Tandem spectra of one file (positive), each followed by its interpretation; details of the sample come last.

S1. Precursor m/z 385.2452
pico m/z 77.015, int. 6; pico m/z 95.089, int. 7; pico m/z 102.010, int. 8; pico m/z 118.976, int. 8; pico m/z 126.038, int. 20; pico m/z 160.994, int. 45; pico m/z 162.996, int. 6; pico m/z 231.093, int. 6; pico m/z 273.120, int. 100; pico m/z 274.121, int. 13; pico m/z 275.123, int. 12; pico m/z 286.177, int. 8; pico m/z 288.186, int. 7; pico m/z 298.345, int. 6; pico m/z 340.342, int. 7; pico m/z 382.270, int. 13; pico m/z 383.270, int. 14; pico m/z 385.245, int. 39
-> Best ion formula, uncertain: C19H37N4S2+. Estimated probability 0.58. Eluted at 7.3 min.
Possible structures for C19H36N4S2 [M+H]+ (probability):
- 6-(dioctylamino)-1H-1,3,5-triazine-2,4-dithione, CCCCCCCCN(CCCCCCCC)c1nc(=S)[nH]c(=S)[nH]1 (0.31)
- 6-[di(octan-3-yl)amino]-1H-1,3,5-triazine-2,4-dithione, CCCCCC(CC)N(c1nc(=S)[nH]c(=S)[nH]1)C(CC)CCCCC (0.08)
- 6-[bis(2-ethylhexyl)amino]-1H-1,3,5-triazine-2,4-dithione, CCCCC(CC)CN(CC(CC)CCCC)c1nc(=S)[nH]c(=S)[nH]1 (0.07)
- 6-[bis(6-methylheptyl)amino]-1H-1,3,5-triazine-2,4-dithione, CC(C)CCCCCN(CCCCCC(C)C)c1nc(=S)[nH]c(=S)[nH]1 (0.07)
- other (0.47)
Peak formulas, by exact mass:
- m/z 385.245 C19H37N4S2+ (precursor)
- m/z 273.120 C11H21N4S2+
- m/z 126.038 C6H8NS+

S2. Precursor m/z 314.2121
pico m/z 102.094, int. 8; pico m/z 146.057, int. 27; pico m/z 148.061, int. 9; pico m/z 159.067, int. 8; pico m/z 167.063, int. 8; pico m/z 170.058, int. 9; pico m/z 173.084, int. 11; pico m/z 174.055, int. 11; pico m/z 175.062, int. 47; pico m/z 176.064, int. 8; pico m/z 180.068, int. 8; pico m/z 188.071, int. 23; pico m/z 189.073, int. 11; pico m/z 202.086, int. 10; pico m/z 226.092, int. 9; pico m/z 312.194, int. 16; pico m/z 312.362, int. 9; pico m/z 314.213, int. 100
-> C20H28NO2+; most likely C20H27NO2 as [M+H]+. No structure assigned. Eluted at 7.3 min.

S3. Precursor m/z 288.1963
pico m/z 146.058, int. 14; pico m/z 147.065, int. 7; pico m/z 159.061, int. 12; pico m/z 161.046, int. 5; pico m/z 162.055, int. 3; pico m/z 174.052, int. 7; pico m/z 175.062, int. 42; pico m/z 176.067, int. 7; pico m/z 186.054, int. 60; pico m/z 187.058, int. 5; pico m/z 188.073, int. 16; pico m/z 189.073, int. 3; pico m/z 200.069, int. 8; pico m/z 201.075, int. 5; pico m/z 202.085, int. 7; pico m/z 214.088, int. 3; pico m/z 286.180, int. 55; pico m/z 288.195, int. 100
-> The ion is C18H26NO2+. Eluted at 7.4 min.

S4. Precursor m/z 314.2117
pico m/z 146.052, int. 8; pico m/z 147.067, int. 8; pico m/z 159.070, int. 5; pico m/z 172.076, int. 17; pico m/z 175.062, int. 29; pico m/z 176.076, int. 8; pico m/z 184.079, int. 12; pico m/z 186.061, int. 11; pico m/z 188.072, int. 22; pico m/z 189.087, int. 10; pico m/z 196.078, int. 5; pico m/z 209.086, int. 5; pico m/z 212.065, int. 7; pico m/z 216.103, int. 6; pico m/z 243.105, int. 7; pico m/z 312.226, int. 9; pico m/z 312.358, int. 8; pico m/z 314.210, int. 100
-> C20H28NO2+; most likely C20H27NO2 as [M+H]+. No structure assigned. Eluted at 7.4 min.

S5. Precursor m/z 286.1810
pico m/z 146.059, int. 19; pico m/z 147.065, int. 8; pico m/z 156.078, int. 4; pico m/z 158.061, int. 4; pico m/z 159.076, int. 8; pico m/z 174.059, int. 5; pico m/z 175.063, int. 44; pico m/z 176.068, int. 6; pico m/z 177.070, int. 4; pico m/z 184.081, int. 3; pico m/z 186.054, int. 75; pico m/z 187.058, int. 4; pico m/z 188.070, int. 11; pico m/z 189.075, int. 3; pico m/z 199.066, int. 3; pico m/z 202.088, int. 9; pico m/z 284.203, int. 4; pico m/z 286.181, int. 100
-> Reads as calcium adduct ion (CaC15H29NNa+). Estimated probability 0.79. Eluted at 7.4 min.

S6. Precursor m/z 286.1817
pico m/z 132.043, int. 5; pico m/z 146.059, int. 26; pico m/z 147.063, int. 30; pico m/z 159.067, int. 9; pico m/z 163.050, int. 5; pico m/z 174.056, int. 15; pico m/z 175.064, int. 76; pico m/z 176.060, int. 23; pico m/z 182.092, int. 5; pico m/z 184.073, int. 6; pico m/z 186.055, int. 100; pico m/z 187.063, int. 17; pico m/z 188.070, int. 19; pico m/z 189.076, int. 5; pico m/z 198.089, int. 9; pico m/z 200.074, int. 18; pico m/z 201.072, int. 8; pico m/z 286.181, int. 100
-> Reads as calcium adduct ion (CaC15H29NNa+). Estimated probability 0.79. Eluted at 7.5 min.

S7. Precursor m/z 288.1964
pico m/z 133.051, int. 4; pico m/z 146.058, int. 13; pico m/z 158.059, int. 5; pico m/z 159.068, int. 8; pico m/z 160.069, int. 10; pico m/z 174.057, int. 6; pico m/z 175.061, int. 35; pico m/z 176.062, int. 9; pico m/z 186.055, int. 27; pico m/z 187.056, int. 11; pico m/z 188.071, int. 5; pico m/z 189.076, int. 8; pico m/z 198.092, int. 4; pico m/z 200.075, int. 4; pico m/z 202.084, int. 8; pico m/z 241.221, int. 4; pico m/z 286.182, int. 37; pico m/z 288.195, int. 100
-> The ion is C18H26NO2+. Eluted at 7.5 min.

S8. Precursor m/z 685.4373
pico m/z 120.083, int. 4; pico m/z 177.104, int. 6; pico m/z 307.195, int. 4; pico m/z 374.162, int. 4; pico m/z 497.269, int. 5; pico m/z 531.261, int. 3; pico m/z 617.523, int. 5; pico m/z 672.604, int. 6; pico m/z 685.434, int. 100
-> The ion is C42H63NaO4P+. This ion alone may not settle the call. Eluted at 7.5 min.

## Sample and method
Sample origin: Pseudomonas aeruginosa
Mass spectrometer: microTOF LC
Preparation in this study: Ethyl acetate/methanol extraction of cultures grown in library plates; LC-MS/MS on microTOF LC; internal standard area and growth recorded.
Extract: ethyl acetate/methanol
Genotype: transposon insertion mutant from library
Strain: PA14
Study: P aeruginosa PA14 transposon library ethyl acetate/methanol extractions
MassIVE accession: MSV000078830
